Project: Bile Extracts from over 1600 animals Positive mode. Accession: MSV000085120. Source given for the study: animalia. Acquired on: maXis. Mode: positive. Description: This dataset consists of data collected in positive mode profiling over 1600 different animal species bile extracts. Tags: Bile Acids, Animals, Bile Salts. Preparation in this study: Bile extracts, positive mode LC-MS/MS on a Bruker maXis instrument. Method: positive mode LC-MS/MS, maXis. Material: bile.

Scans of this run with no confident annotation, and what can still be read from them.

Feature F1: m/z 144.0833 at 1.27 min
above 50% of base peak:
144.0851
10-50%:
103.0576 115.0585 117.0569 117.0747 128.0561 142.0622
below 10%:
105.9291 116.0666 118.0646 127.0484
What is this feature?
Ion formula probably C7H14NS+.

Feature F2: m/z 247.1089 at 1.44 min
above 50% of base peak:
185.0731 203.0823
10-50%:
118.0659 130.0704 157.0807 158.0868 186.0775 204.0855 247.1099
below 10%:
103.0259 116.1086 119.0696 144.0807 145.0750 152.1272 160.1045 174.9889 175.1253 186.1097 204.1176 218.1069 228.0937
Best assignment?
Precursor loses C5H7NO3 to 118.0659. By mass alone: 118.0659 C8H8N+, 116.1086 C6H14NO+.

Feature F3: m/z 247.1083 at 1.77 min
above 50% of base peak:
185.0722 [C11H9N2O+ loss of C2H6O2] 203.0826 [C11H11N2O2+ loss of C2H4O]
10-50%:
118.0684 130.0674 157.0780 204.0857
below 10%:
103.0540 106.0719 115.0575 117.0612 132.0884 144.0675 144.1080 145.0782 158.0820 159.0869 164.0301 185.1080 [C12H13N2+ loss of CH2O3] 186.0763 199.0886 204.0340 217.1204
Which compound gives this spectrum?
Ion formula probably C13H15N2O3+. Confidence 0.63.

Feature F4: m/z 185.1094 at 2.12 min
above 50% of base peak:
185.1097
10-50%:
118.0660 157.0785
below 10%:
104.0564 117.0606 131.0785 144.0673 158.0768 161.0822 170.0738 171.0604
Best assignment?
Precursor loses C2H4 to 157.0785, 3 H2O to 131.0785. By mass alone: 118.0660 C8H8N+.

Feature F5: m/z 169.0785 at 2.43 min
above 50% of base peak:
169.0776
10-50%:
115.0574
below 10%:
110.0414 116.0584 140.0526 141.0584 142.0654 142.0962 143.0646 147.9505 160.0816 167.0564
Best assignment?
Formula candidates: C8H13N2S+ (41% of fragment height).

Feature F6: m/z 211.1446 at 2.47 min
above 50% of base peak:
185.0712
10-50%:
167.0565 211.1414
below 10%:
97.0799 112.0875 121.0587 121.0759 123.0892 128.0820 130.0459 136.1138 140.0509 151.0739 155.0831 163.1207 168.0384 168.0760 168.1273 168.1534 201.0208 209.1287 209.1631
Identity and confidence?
Ion formula probably C11H19N2O2+. A better scan would help confirm this. Some main peaks are unassigned, so the spectrum may be mixed.

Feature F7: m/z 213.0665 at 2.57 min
above 50% of base peak:
185.0721 [C11H9N2O+ loss of CO]
10-50%:
167.0636 186.0724
below 10%:
109.0828 110.0616 128.0637 140.0510 [C10H6N+ loss of C2H3NO2] 141.0479 168.0657 169.0962 175.1413 197.0596 198.1198 199.9970 213.0656 [precursor]
Annotation?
C12H9N2O2+; most likely C12H8N2O2 as [M+H]+. No structure assigned. A better scan would help confirm this. Confidence 0.80.
Structure candidates for C12H8N2O2 [M+H]+, most likely first: 9H-beta-carboline-3-carboxylic acid, O=C(O)c1cc2c3ccccc3nc-2c[nH]1 0.11 | 9H-pyrido[3,4-b]indole-3-carboxylic acid, O=C(O)c1cc2c(cn1)[nH]c1ccccc12 0.04 | other 0.85

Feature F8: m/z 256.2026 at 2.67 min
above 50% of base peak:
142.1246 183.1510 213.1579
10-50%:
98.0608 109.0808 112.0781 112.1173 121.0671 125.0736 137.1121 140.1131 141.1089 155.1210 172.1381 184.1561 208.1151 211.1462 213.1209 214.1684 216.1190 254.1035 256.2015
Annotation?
Precursor loses C2H7N to 211.1462.

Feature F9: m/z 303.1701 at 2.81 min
above 50% of base peak:
121.0680 183.1124 [C9H15N2O2+ loss of C8H8O]
10-50%:
122.0691 149.0587 [C9H9O2+ loss of C8H14N2O] 184.1158 303.1701 [precursor]
below 10%:
103.0543 [C8H7+] 110.0604 [C6H8NO+ loss of C11H15NO2] 117.0718 143.1217 165.1025 188.0767 203.1134 208.1149 215.0811 217.0928 217.1319 [C13H17N2O+ loss of C4H6O2] 220.1001 222.0984 244.1057 259.1263 261.1254 [C14H17N2O3+ loss of C3H6]
Annotation?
Ion formula probably C17H23N2O3+. Another ion of the same compound would help confirm this. Confidence 0.54.

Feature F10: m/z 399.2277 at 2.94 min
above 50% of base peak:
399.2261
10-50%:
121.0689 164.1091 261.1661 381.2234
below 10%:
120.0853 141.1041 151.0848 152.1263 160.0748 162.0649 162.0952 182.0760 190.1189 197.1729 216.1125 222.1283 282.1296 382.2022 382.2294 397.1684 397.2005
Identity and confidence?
Precursor loses NH3 to 382.2022. Formula candidates: C20H35N2O4S+ (78% of fragment height).

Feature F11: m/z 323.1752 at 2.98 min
above 50% of base peak:
121.0683 203.1176 [C12H15N2O+ loss of C8H8O] 323.1741 [precursor]
10-50%:
204.1228
below 10%:
103.0577 121.0261 122.0719 123.0815 132.0814 [C9H10N+ loss of C11H13NO2] 136.0852 139.1289 144.0775 165.1044 181.0738 182.0130 188.0969 190.0891 192.1087 200.1032 201.1026 [C12H13N2O+ loss of C8H10O] 242.1385 279.1995
Annotation?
Ion formula probably C20H23N2O2+. Confidence 0.54.

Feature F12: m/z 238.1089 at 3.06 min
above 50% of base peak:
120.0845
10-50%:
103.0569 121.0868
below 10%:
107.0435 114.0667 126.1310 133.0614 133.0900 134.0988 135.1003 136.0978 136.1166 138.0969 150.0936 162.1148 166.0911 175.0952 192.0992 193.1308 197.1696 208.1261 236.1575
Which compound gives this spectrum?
Ion formula probably C12H16NO4+. A better scan would help confirm this. Some main peaks are unassigned, so the spectrum may be mixed.

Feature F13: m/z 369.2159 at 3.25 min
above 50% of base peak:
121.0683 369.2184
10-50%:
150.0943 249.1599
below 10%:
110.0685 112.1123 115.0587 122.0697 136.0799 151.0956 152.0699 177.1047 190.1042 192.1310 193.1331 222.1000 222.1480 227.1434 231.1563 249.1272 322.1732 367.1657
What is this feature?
Ion formula probably C22H29N2O3+.

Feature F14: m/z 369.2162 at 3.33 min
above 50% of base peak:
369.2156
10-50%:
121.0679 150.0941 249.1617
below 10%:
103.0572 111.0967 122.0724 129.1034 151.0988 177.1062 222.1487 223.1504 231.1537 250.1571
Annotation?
Ion formula probably C22H29N2O3+.

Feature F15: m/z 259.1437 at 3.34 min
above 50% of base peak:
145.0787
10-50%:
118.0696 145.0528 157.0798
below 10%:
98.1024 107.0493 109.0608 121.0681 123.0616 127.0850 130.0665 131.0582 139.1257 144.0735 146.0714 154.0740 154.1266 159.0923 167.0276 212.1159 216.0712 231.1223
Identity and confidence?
C15H19N2O2+; most likely C15H18N2O2 as [M+H]+. No structure assigned. Some main peaks are unassigned, so the spectrum may be mixed.

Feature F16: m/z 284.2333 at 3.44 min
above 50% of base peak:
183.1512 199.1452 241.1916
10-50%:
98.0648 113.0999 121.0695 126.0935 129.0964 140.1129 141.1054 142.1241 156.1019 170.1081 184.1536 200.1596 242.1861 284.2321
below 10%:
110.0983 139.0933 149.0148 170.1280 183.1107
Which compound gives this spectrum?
Precursor loses C3H6 to 242.1861. By mass alone: 142.1241 C8H16NO+.

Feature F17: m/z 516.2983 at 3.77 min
above 50% of base peak:
126.0249 208.0652 [C7H14NO4S+ (piece *C(C)CCC(=O)NCCS(=O)(=O)O)] 337.2508 [C24H33O+ loss of C2H13NO6S] 462.2655 [C26H40NO4S+ loss of 3 H2O]
10-50%:
145.1035 [C8H17S+] 147.1196 [C8H19S+] 159.1184 [C12H15+] 161.1345 [C9H21S+] 171.1203 [C10H19S+] 173.1346 [C10H21S+] 185.1345 [C11H21S+] 199.1507 [C12H23S+] 209.1330 [C16H17+] 211.1502 213.1660 227.1436 [C16H19O+] 229.1606 237.1659 255.1766 319.2409 [C24H31+ loss of C2H15NO7S] 338.2541 463.2692
Best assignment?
Likely taurohyocholic acid, CC(CCC(=O)NCCS(=O)(=O)O)C1CCC2C3C(O)C(O)C4CC(O)CCC4(C)C3CCC12C (C26H45NO7S, [M+H]+). Likely class: Steroids and steroid derivatives. Confidence 0.71.
Structure candidates for C26H45NO7S [M+H]+, most likely first: taurohyocholic acid, CC(CCC(=O)NCCS(=O)(=O)O)C1CCC2C3C(O)C(O)C4CC(O)CCC4(C)C3CCC12C 0.71 | other 0.29

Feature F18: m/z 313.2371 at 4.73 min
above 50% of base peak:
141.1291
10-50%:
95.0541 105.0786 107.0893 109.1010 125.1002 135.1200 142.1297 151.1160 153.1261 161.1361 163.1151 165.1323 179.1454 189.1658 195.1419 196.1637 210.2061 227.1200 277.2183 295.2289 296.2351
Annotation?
Ion formula probably C18H33O4+. Some main peaks are unassigned, so the spectrum may be mixed.

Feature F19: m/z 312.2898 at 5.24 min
above 50% of base peak:
294.2797 [C19H36NO+ loss of H2O]
10-50%:
126.0872 264.2696 [C18H34N+ loss of CH4O2] 266.2813 295.2833 312.2890 [precursor]
below 10%:
107.0856 [C8H11+] 109.1004 [C8H13+] 125.0995 133.1087 136.0937 139.0642 165.0913 196.8986 200.1699 261.1009 265.2649 266.2530 267.2401 276.2606 277.2701 294.2214
Best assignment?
Ion formula C19H38NO2+; adduct and structure open. A better scan would help confirm this. Confidence 0.98.

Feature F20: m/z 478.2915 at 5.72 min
above 50% of base peak:
306.2806 [C20H36NO+ loss of C3H9O6P] 337.2712 [C21H37O3+ loss of C2H8NO4P]
10-50%:
172.1095 184.0731 [C5H15NO4P+] 313.2748 [C19H37O3+ loss of C4H8NO4P] 338.2544
below 10%:
95.0706 117.0715 [C9H9+] 120.9703 121.0606 122.9790 129.0740 155.0036 163.1419 164.0092 203.1424 [C14H19O+] 229.0700 235.1302 309.1450 [C13H26O6P+ loss of C10H19NO] 313.2406 332.1723 386.2418
Best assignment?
Ion formula probably C23H45NO7P+. Likely class: Glycerophospholipids. Confidence 0.84.

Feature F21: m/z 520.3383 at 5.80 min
above 50% of base peak:
184.0753
10-50%:
104.1108 146.9834 [C4H4O4P+] 313.2750 [C19H37O3+]
below 10%:
125.0020 185.0785 258.1102 314.2727 337.2774 459.2396 502.3286 520.3434 [precursor]
Identity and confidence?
Tentatively the lipid LPC 18:2 (C26H50NO7P, [M+H]+). Confidence 0.54.

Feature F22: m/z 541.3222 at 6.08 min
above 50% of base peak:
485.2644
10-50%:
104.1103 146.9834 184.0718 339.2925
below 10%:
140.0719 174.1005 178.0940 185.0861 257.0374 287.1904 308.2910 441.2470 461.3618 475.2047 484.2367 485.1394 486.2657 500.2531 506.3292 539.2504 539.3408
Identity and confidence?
Ion formula probably C29H49O7S+. Another ion of the same compound would help confirm this. Some main peaks are unassigned, so the spectrum may be mixed.
